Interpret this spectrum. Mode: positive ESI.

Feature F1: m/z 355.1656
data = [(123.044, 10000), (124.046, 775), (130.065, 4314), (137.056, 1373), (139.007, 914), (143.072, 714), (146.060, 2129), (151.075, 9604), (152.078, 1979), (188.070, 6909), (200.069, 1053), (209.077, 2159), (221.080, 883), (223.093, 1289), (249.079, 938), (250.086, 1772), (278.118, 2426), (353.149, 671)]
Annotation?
By mass alone: 151.075 C9H11O2+, 130.065 C9H8N+. Retention 236 s.

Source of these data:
Source given for the study: Homo sapiens
Acquired on: maXis
This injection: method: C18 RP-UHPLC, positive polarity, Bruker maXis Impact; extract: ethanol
Project: CIAO C18-LC-MS/MS Positive Polarity
